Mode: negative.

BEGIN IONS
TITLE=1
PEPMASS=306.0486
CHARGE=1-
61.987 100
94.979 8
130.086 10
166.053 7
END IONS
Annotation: Reads as inorganic or metal-containing ion. (p = 0.80) The spectrum may be mixed. It comes off at 4.4 min. Collision energy 35.

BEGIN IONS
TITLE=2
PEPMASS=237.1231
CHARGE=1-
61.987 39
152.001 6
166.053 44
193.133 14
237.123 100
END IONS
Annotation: Tentative composition C12H17N2O3-. A better scan would help confirm this. It comes off at 4.7 min. Collision energy 35.

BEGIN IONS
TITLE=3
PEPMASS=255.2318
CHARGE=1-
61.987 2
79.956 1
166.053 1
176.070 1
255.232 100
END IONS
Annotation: The ion is C16H31O2-. It comes off at 4.6 min. Collision energy 35.

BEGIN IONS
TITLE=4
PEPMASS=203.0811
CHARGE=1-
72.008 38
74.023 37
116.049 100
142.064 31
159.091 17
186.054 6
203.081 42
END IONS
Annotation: Tentative composition C11H11N2O2-. The call may need more than this one scan. Some main peaks are unassigned, so the spectrum may be mixed. It comes off at 4.8 min. Collision energy 35.

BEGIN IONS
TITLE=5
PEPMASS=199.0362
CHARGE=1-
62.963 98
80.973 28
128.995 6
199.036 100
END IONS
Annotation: Tentative composition C5H12O6P-. Some main peaks are unassigned, so the spectrum may be mixed. It comes off at 5.0 min. Collision energy 35.

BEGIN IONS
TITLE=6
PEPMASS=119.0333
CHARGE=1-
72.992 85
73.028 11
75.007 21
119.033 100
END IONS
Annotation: Mass differences fit CH2O2 to 73.028, C2H6O to 72.992. It comes off at 4.5 min. Collision energy 35.

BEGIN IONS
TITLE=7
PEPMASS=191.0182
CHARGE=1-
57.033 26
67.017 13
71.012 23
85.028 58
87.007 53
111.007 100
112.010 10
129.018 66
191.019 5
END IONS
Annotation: Tentative composition C6H7O7-. A better scan would help confirm this. Some main peaks are unassigned, so the spectrum may be mixed. It comes off at 5.1 min. Collision energy 35.

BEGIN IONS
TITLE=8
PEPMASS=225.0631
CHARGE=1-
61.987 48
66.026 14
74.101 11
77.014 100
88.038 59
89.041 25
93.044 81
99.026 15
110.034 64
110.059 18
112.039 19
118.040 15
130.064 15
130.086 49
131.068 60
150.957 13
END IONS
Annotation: The ion is C11H10N2NaO2-. This ion alone may not settle the call. It comes off at 4.9 min. Collision energy 35.

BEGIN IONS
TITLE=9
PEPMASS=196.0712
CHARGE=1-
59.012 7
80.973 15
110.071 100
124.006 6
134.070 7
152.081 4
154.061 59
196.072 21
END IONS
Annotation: [M-H]- of C8H11N3O3; best candidate, uncertain: N-Acetylhistidine, CC(=O)NC(Cc1cnc[nH]1)C(=O)O. It comes off at 4.6 min. Collision energy 35.

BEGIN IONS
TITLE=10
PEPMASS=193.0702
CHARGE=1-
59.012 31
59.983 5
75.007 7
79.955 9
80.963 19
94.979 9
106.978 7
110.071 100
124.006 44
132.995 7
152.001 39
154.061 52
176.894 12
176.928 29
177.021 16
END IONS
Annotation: The ion is C7H13O6-. A better scan would help confirm this. Some main peaks are unassigned, so the spectrum may be mixed. It comes off at 4.4 min. Collision energy 35.

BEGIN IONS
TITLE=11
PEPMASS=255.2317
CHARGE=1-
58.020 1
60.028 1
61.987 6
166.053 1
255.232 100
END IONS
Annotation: The ion is C16H31O2-. It comes off at 5.0 min. Collision energy 35.

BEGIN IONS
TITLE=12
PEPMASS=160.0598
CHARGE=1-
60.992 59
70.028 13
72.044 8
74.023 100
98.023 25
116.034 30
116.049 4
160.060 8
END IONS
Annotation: The ion is C6H10NO4-. Some main peaks are unassigned, so the spectrum may be mixed. It comes off at 4.4 min. Collision energy 35.

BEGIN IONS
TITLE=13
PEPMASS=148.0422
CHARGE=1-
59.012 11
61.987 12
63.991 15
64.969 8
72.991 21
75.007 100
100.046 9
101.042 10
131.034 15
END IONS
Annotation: The ion is C5H10NO2S-. A better scan would help confirm this. Some main peaks are unassigned, so the spectrum may be mixed. It comes off at 4.8 min. Collision energy 35.

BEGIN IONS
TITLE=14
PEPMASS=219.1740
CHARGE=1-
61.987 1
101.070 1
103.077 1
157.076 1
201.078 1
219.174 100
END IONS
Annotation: Tentative composition C15H23O-. A better scan would help confirm this. It comes off at 4.8 min. Collision energy 35.

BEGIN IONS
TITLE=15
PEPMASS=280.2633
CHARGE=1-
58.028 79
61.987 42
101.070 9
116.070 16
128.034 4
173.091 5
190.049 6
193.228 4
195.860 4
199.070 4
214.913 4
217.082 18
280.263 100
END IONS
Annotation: Tentative composition C18H34NO-. A better scan would help confirm this. Some main peaks are unassigned, so the spectrum may be mixed. It comes off at 4.8 min. Collision energy 35.

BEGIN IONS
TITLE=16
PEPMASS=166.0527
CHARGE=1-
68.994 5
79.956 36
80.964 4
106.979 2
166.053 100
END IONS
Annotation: Reads as inorganic or metal-containing ion. A better scan would help confirm this. (p = 0.78). It comes off at 4.7 min. Collision energy 35.

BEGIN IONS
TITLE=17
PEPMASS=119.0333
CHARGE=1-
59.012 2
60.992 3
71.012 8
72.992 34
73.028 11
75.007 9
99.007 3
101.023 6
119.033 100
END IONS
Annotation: Mass differences fit H2O to 101.023, CH2O2 to 73.028, C2H6O to 72.992. It comes off at 5.0 min. Collision energy 35.

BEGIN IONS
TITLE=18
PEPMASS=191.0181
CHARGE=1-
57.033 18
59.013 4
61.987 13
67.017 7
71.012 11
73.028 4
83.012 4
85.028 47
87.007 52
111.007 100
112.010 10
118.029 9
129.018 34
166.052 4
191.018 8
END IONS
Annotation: The ion is C6H7O7-. A better scan would help confirm this. Some main peaks are unassigned, so the spectrum may be mixed. It comes off at 4.6 min. Collision energy 35.

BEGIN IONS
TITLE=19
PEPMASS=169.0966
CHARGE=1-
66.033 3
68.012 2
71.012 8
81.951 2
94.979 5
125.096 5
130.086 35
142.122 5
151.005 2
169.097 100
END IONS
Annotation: Tentative composition C8H13N2O2-. The call may need more than this one scan. It comes off at 4.5 min. Collision energy 35.

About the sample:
Organism: Mus musculus
Acquired on: Thermo Q Exactive Orbitrap
Study design: Atlas of mouse fetal tissue metabolism from mid to late gestation in normal and diabetic (Akita) pregnancy, using 13C-glucose infusion of dams. Fetal brain and heart and maternal serum were compared across embryonic days and maternal genotype.
Treatment: 13C-glucose infusion of dam for 3 hours
Health: diabetic pregnancy (hyperglycemic)
Time: embryonic day 15
Material: maternal serum
Genotype: Akita diabetic dam
Project: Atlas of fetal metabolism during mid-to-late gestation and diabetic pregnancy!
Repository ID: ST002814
